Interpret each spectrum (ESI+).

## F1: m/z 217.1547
vs 50-100% at m/z 217.1546 [C10H21N2O3+ (precursor)], 189.0909, 142.1226 [C8H16NO+ (C2H5NO2 lost)], 85.0402 [C3H5N2O+].
s 15-50% at m/z 201.0909, 114.1279 [C7H16N+], 87.0558 [C3H7N2O+], 174.0674, 157.1223 [C9H17O2+ (CH4N2O lost)], 159.0804, 99.0808 [C6H11O+].
m 4-15% at m/z 131.0855, 125.0962, 107.0858 [C8H11+], 157.0648, 175.0752, 103.0505 [C3H7N2O2+], 168.1018 [C9H14NO2+ (CH7NO lost)], 185.1283 [C9H17N2O2+ (CH4O lost)], 141.0699, 169.0645, 129.0699.
-> Ion formula probably C10H21N2O3+. Retention 2.6 min.

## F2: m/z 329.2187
vs 50-100% at m/z 329.2181 [C15H29N4O4+ (precursor)], 151.0753 [C9H11O2+].
s 15-50% at m/z 155.1065 [C9H15O2+], 175.1189 [C6H15N4O2+], 137.0596 [C8H9O2+], 287.1274, 158.0923 [C6H12N3O2+], 255.1012, 189.0909 [C12H13O2+], 227.1063, 237.0907.
m 4-15% at m/z 285.1117, 163.0752 [C10H11O2+], 95.0859 [C7H11+], 253.1220, 209.1171 [C12H17O3+], 116.0708 [C5H10NO2+], 195.0805, 137.0959 [C9H13O+], 151.0391 [C8H7O3+], 253.0856, 313.1426.
-> C15H29N4O4+; most likely C15H28N4O4 as [M+H]+. No structure assigned. Likely class: Carboxylic acids and derivatives. A better scan would help confirm this. Retention 2.5 min.

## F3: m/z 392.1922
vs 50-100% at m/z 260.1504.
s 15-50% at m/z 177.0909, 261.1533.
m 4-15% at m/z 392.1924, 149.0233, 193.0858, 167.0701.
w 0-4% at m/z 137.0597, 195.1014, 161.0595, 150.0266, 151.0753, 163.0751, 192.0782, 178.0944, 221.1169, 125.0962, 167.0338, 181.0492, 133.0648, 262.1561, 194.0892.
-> Probably not a sample metabolite as such: magnesium adduct ion, MgC16H33N2O5Cl+. Retention 2.6 min.

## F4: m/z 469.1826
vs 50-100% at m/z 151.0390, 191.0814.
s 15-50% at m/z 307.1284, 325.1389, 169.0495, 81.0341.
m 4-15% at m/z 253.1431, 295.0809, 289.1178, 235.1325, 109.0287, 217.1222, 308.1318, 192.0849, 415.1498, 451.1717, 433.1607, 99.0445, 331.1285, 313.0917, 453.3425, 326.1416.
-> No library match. Formula candidates: C21H29N2O10+ (92% of fragment height); C22H33N2O5S2+ (100% of fragment height). Small ions: 109.0287 C6H5O2+, 99.0445 C5H7O2+, 81.0341 C5H5O+. Retention 2.5 min.

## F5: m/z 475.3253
vs 50-100% at m/z 475.3250 [C24H44N4NaO4+ (precursor)].
m 4-15% at m/z 137.0597 [C8H9O2+].
w 0-4% at m/z 181.0494, 151.0389 [C8H7O3+], 151.0751 [C9H11O2+], 89.0603, 125.0978, 175.0753 [C11H11O2+], 167.0708 [C9H11O3+], 95.0506, 162.0284 [C5H5N3NaO2+], 87.0446 [C4H7O2+], 99.0455, 85.0290 [C4H5O2+], 109.0653 [C7H9O+], 123.0443 [C7H7O2+], 195.1040 [C14H13N+•], 279.1421 [C11H20N4NaO3+], 123.0819, 163.0774, 107.0867, 344.1784.
-> Ion formula probably C24H44N4NaO4+. Another ion of the same compound would help confirm this. Retention 2.6 min.

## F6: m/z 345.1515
vs 50-100% at m/z 345.1517.
s 15-50% at m/z 137.0597.
m 4-15% at m/z 163.0752, 133.0648.
w 0-4% at m/z 182.0528, 181.0492, 177.0908, 131.0491, 138.0630, 151.0753, 135.0804, 183.0543, 175.0754, 164.0785, 167.0702, 121.0647, 181.0852, 99.0444, 103.0546, 109.0649, 105.0701, 145.0646.
-> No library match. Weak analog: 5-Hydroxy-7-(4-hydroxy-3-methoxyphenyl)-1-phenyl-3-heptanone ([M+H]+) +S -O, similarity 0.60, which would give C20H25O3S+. No formula scored well. Retention 2.6 min.

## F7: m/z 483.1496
vs 50-100% at m/z 181.0494 [C9H9O4+].
m 4-15% at m/z 151.0389 [C8H7O3+], 182.0528, 153.1273 [C10H17O+], 231.0650 [C13H11O4+], 137.0597 [C8H9O2+].
w 0-4% at m/z 199.0598, 140.0467, 325.0913, 203.0702, 184.0732, 115.0393, 155.0702, 85.0290, 154.1307, 133.0496, 97.0288, 169.0494, 207.0649, 135.1167, 171.0651, 81.0341.
-> Tentatively 4-Hydroxy-2-methoxyphenol 1-O-(6-O-syringoyl)glucoside, COc1cc(O)ccc1OC1OC(COC(=O)c2cc(OC)c(O)c(OC)c2)C(O)C(O)C1O or a related isomer (C22H26O12, [M+H]+). Likely class: Tannins. Retention 2.5 min.
Ranked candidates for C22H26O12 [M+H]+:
COc1cc(OC2OC(COC(=O)c3cc(OC)c(O)c(OC)c3)C(O)C(O)C2O)ccc1O, p=0.13
4-Hydroxy-2-methoxyphenol 1-O-(6-O-syringoyl)glucoside, COc1cc(O)ccc1OC1OC(COC(=O)c2cc(OC)c(O)c(OC)c2)C(O)C(O)C1O, p=0.07
not listed, p=0.80

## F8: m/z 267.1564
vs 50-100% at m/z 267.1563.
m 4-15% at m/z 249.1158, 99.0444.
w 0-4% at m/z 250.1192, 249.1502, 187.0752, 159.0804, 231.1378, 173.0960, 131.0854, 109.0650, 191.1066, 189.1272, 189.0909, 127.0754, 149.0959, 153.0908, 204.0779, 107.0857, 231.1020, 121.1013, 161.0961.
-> Ion formula C13H24NaO4+; adduct and structure open. Another ion of the same compound would help confirm this. Retention 2.5 min.

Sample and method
Listed for the study as a whole: Homo sapiens, environmental samples
Mass spectrometer: Orbitrap (Q-Exactive)
Preparation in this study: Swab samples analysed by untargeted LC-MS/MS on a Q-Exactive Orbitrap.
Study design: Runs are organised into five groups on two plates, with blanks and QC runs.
Material: swab
